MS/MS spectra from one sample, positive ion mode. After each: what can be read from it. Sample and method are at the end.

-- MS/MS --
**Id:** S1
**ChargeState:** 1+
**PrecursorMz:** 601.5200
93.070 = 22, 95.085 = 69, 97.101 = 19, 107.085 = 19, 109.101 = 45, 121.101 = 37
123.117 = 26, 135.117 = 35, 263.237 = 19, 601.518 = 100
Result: Ion C39H69O4+, likely [M+H-H2O]+ of C39H70O5; structure open. (p = 0.84). Elutes at 1648 s.
Peak formulas, by exact mass: m/z 93.070 C7H9+; m/z 95.085 C7H11+; m/z 97.101 C7H13+; m/z 107.085 C8H11+; m/z 109.101 C8H13+; m/z 121.101 C9H13+; m/z 123.117 C9H15+; m/z 135.117 C10H15+; m/z 263.237 C18H31O+; m/z 601.518 C39H69O4+ (precursor)

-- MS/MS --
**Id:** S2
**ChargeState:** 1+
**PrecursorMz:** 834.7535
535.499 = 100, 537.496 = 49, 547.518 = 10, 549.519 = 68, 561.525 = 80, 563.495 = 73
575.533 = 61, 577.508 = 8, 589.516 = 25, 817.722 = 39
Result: Best ion formula, uncertain: C52H100NO6+. Elutes at 1648 s.

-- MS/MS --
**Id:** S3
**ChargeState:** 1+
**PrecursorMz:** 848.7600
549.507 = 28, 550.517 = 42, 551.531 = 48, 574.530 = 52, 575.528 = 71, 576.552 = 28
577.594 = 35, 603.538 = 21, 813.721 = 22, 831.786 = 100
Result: Best ion formula, uncertain: C53H100NO6+. The selected precursor is its M+2 isotope peak. Elutes at 1643 s.

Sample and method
MS platform: LTQ Velos ETD
Sample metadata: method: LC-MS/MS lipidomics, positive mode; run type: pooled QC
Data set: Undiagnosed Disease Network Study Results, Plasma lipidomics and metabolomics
